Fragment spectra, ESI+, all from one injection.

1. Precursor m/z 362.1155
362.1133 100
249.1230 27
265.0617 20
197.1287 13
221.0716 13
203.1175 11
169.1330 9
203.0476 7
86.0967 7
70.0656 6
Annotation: Fragments with one fitting formula: 86.0967 C5H12N+, 70.0656 C4H8N+. Often a marker: 86.0967 (leucine or isoleucine immonium), 70.0656 (proline immonium); isomers are possible. Retention time: 6.4 min.

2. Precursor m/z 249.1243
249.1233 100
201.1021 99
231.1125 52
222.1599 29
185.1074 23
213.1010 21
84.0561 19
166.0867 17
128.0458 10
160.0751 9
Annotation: Mass differences fit H2O to 231.1125, CH2O2 + H2O to 185.1074. Ranked ion formulas (unconfirmed): C13H17N2O3+ (75% of fragment height). The first would be C13H16N2O3 as [M+H]+. Under C13H17N2O3+: peaks explained: 231.1125 C13H15N2O2+, 213.1010 C13H13N2O+, 201.1021 C12H13N2O+, 185.1074 C12H13N2+, 166.0867 C9H12NO2+, 160.0751 C10H10NO+. Retention time: 6.4 min.

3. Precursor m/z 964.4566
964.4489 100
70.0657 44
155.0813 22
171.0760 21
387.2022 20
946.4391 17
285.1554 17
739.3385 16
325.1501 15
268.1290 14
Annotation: Fragments with one fitting formula: 171.0760 C7H11N2O3+, 70.0657 C4H8N+. Often a marker: 70.0657 (proline immonium); isomers are possible. Retention time: 6.4 min.

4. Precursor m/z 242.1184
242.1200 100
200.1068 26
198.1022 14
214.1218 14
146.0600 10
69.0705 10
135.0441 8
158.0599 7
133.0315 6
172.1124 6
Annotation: Mass differences fit C2H2O to 200.1068. Fragments with one fitting formula: 172.1124 C12H14N+, 69.0705 C5H9+. Retention time: 6.4 min.

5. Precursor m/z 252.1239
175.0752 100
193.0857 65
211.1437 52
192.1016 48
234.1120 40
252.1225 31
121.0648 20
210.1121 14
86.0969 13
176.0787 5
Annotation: Ion C13H18NO4+, likely [M+H]+ of C13H17NO4; structure open. Retention time: 6.4 min.
Peak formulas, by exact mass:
252.1225 precursor
234.1120 C13H16NO3+ (loss of H2O)
210.1121 C11H16NO3+ (loss of C2H2O)
193.0857 C11H13O3+ (loss of C2H5NO)
192.1016 C11H14NO2+ (loss of C2H4O2)
175.0752 C11H11O2+ (loss of C2H7NO2)
121.0648 C8H9O+ (loss of C5H9NO3)
86.0969 C5H12N+ (loss of C8H6O4)
Chance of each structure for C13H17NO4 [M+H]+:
5-(2-acetamidopropyl)-2-methoxybenzoic acid, COc1ccc(CC(C)NC(C)=O)cc1C(=O)O 19%
3-acetamido-4-(4-methoxyphenyl)butanoic acid, COc1ccc(CC(CC(=O)O)NC(C)=O)cc1 5%
something else 76%

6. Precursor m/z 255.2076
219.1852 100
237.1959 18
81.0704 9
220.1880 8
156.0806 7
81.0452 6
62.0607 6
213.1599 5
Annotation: Mass differences fit H2O to 237.1959. Ranked ion formulas (unconfirmed): C14H27N2O2+ (63% of fragment height). Under C14H27N2O2+: main product ions: 237.1959 C14H25N2O+, 219.1852 C14H23N2+, 213.1599 C11H21N2O2+, 81.0704 C6H9+, 81.0452 C4H5N2+, 62.0607 C2H8NO+. Retention time: 6.4 min.

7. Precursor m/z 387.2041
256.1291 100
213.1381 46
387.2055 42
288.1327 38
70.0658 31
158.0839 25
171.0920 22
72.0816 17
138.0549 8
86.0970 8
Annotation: Fragments with one fitting formula: 86.0970 C5H12N+, 72.0816 C4H10N+, 70.0658 C4H8N+. Often a marker: 70.0658 (proline immonium); isomers are possible. Retention time: 6.4 min.

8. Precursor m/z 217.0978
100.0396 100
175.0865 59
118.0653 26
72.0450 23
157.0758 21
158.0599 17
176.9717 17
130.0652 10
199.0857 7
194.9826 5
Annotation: Tentatively N-Acetyl-beta-oxotryptamine, CC(=O)NCC(=O)c1c[nH]c2ccccc12 (C12H12N2O2, [M+H]+). Class: Indoles and derivatives. Retention time: 6.4 min.
Peak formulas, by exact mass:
199.0857 C12H11N2O+ (loss of H2O)
175.0865 C10H11N2O+ (loss of C2H2O)
158.0599 C10H8NO+ (loss of C2H5NO)
157.0758 C10H9N2+ (loss of C2H4O2)
130.0652 C9H8N+ (loss of C3H5NO2)
118.0653 C8H8N+ (loss of C4H5NO2)
100.0396 C4H6NO2+ (loss of C8H7N)
72.0450 C3H6NO+ (loss of C9H7NO)
Chance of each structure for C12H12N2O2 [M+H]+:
N-Acetyl-beta-oxotryptamine, CC(=O)NCC(=O)c1c[nH]c2ccccc12 56%
something else 44%

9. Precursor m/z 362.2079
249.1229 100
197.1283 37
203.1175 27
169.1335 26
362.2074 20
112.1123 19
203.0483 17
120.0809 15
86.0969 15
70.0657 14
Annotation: Fragments with one fitting formula: 120.0809 C8H10N+, 112.1123 C7H14N+, 86.0969 C5H12N+, 70.0657 C4H8N+. Ranked ion formulas (unconfirmed): C19H28N3O4+ (78% of fragment height). Retention time: 6.4 min.

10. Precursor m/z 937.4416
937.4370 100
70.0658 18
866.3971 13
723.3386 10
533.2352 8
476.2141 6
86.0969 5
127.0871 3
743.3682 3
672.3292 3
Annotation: Fragments with one fitting formula: 127.0871 C6H11N2O+, 86.0969 C5H12N+, 70.0658 C4H8N+. Often a marker: 86.0969 (leucine or isoleucine immonium), 70.0658 (proline immonium); isomers are possible. Retention time: 6.4 min.

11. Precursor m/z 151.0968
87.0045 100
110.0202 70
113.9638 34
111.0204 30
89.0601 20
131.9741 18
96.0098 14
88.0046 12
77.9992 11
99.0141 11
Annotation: Tentative composition C6H15O4+. Some main peaks are unassigned, so the spectrum may be mixed. Retention time: 6.5 min.

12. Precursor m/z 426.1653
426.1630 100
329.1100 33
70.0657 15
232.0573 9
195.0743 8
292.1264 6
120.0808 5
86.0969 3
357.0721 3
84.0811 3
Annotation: Fragments with one fitting formula: 120.0808 C8H10N+, 86.0969 C5H12N+, 84.0811 C5H10N+, 70.0657 C4H8N+. Often a marker: 120.0808 (phenylalanine immonium), 70.0657 (proline immonium); isomers are possible. Retention time: 6.4 min.

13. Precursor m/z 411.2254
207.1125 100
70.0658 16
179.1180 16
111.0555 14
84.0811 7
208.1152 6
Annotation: Fragments with one fitting formula: 111.0555 C5H7N2O+, 84.0811 C5H10N+, 70.0658 C4H8N+. Often a marker: 70.0658 (proline immonium); isomers are possible. Retention time: 6.4 min.

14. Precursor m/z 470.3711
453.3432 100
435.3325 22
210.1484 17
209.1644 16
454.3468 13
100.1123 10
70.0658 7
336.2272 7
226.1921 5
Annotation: Tentatively O=C1CCCCC(=O)NCCCCCCNC(=O)CCCCC(=O)NCCCCCCN1 (C24H44N4O4, [M+NH4]+). Class: Lactams. Retention time: 6.4 min.
Peak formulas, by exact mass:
453.3432 C24H45N4O4+ (loss of NH3)
435.3325 C24H43N4O3+ (loss of H2O + NH3)
226.1921 C12H24N3O+
210.1484 C12H20NO2+
209.1644 C12H21N2O+
100.1123 C6H14N+
70.0658 C4H8N+
Chance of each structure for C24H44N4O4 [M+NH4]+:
O=C1CCCCC(=O)NCCCCCCNC(=O)CCCCC(=O)NCCCCCCN1 67%
something else 33%

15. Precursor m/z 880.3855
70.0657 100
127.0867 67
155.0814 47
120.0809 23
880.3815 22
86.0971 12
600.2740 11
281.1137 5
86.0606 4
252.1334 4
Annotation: Fragments with one fitting formula: 127.0867 C6H11N2O+, 120.0809 C8H10N+, 86.0971 C5H12N+, 70.0657 C4H8N+. Often a marker: 120.0809 (phenylalanine immonium), 70.0657 (proline immonium); isomers are possible. Retention time: 6.5 min.

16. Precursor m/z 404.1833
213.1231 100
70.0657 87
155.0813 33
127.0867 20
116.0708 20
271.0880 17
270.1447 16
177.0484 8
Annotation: Fragments with one fitting formula: 127.0867 C6H11N2O+, 116.0708 C5H10NO2+, 70.0657 C4H8N+. Often a marker: 70.0657 (proline immonium); isomers are possible. Ranked ion formulas (unconfirmed): C17H30N3O6S+ (93% of fragment height); C20H26N3O6+ (85% of fragment height). Retention time: 6.4 min.

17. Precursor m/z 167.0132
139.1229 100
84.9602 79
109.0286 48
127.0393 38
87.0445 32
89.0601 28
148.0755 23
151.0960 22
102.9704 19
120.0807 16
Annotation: Not annotated. Retention time: 6.5 min.

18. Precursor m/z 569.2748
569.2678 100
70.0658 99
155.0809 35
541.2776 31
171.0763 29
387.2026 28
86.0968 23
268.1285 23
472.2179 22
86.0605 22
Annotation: Mass differences fit CO to 541.2776. Fragments with one fitting formula: 171.0763 C7H11N2O3+, 86.0968 C5H12N+, 86.0605 C4H8NO+, 70.0658 C4H8N+. Often a marker: 86.0968 (leucine or isoleucine immonium), 70.0658 (proline immonium); isomers are possible. Retention time: 6.4 min.

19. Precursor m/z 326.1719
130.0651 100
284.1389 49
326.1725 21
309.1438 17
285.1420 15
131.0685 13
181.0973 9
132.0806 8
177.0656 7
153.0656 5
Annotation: Fragments with one fitting formula: 132.0806 C9H10N+, 130.0651 C9H8N+. Often a marker: 130.0651 (indole methylene); isomers are possible. Retention time: 6.4 min.

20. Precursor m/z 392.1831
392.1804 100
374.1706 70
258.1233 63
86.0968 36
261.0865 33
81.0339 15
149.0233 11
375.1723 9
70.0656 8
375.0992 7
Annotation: Fragments with one fitting formula: 86.0968 C5H12N+, 81.0339 C5H5O+, 70.0656 C4H8N+. Often a marker: 86.0968 (leucine or isoleucine immonium); isomers are possible. Ranked ion formulas (unconfirmed): C19H26N3O6+ (88% of fragment height). Retention time: 6.4 min.

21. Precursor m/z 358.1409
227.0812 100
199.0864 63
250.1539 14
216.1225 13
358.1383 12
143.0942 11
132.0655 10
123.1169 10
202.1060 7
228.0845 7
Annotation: Fragments with one fitting formula: 132.0655 C5H10NO3+, 123.1169 C9H15+. Retention time: 6.4 min.

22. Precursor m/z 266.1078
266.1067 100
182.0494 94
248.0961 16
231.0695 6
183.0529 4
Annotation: Likely CSc1nc(NCC=C(C)CO)c2[nH]cnc2n1 (C11H15N5OS, [M+H]+). Class: Imidazopyrimidines. Retention time: 6.4 min.
Peak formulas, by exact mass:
266.1067 precursor
248.0961 C11H14N5S+ (loss of H2O)
231.0695 C11H11N4S+ (loss of H2O + NH3)
182.0494 C6H8N5S+ (loss of C5H8O)
Chance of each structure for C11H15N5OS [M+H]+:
CSc1nc(NCC=C(C)CO)c2[nH]cnc2n1 80%
something else 20%

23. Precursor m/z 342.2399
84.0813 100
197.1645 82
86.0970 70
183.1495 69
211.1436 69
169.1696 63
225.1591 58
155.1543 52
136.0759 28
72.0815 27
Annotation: Fragments with one fitting formula: 169.1696 C10H21N2+, 155.1543 C9H19N2+, 136.0759 C8H10NO+, 86.0970 C5H12N+, 84.0813 C5H10N+, 72.0815 C4H10N+. Often a marker: 136.0759 (tyrosine immonium), 86.0970 (leucine or isoleucine immonium), 84.0813 (lysine or pipecolate immonium); isomers are possible. Ranked ion formulas (unconfirmed): C17H32N3O4+ (91% of fragment height). Retention time: 6.4 min.

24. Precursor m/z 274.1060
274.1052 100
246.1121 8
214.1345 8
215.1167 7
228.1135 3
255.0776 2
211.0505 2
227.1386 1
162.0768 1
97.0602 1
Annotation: Tentative composition C13H17NNaO4+. Another ion of the same compound would help confirm this. Retention time: 6.4 min.

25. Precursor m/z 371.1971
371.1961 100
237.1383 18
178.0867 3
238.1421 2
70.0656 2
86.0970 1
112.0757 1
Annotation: Ranked ion formulas (unconfirmed): C21H27N2O4+ (85% of fragment height). The first would be C21H26N2O4 as [M+H]+. Under C21H27N2O4+: assigned ions: 237.1383 C16H17N2+, 178.0867 C10H12NO2+, 112.0757 C6H10NO+, 86.0970 C5H12N+, 70.0656 C4H8N+. Retention time: 6.4 min.

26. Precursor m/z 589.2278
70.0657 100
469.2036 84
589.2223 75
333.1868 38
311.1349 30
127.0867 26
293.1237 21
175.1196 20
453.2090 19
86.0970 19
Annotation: Fragments with one fitting formula: 127.0867 C6H11N2O+, 86.0970 C5H12N+, 70.0657 C4H8N+. Often a marker: 86.0970 (leucine or isoleucine immonium), 70.0657 (proline immonium); isomers are possible. Retention time: 6.4 min.

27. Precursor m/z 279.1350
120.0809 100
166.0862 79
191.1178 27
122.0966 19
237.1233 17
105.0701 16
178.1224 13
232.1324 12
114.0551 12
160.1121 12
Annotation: Mass differences fit C2H2O to 237.1233. Ranked ion formulas (unconfirmed): C14H19N2O4+ (84% of fragment height). The first would be C14H18N2O4 as [M+H]+. Under C14H19N2O4+: fragment formulas: 237.1233 C12H17N2O3+, 191.1178 C11H15N2O+, 178.1224 C11H16NO+, 166.0862 C9H12NO2+, 160.1121 C11H14N+, 122.0966 C8H12N+, 120.0809 C8H10N+, 114.0551 C5H8NO2+, 105.0701 C8H9+. Retention time: 6.4 min.

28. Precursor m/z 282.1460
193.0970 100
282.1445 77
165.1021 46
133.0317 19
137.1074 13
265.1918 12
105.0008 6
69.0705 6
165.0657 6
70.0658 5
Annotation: Fragments with one fitting formula: 137.1074 C8H13N2+, 70.0658 C4H8N+, 69.0705 C5H9+. Retention time: 6.3 min.

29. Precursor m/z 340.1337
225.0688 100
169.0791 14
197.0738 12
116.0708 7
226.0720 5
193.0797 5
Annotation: Tentative composition C15H22N3O4S+. Retention time: 6.4 min.
Peak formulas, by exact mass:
225.0688 C10H13N2O2S+ (loss of C5H9NO2)
197.0738 C9H13N2OS+ (loss of C6H9NO3)
193.0797 C10H13N2S+ (loss of C5H9NO4)
169.0791 C8H13N2S+ (loss of C7H9NO4)
116.0708 C5H10NO2+

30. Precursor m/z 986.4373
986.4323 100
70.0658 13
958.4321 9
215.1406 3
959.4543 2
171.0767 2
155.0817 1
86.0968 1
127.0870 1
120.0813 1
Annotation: Fragments with one fitting formula: 155.0817 C7H11N2O2+, 127.0870 C6H11N2O+, 120.0813 C8H10N+, 86.0968 C5H12N+, 70.0658 C4H8N+. Often a marker: 70.0658 (proline immonium); isomers are possible. Retention time: 6.4 min.

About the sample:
The study covers: Maribacter ulvicola strain DSM 15366, Algoriphagus sp. PR1, Zobellia uliginosa, Labrenzia sp. 011
Study design: Marine bacteria were cultured in marine broth and extracted by solid-phase extraction with stepwise methanol elution (20, 50, 100%). The data are for metabolite profiling of the extracts, with no defined comparison.
Extract: SPE with methanol steps (20, 50, 100%)
Medium: marine broth
Dataset: SPE extracts of four marine bacteria cultured in marine broth
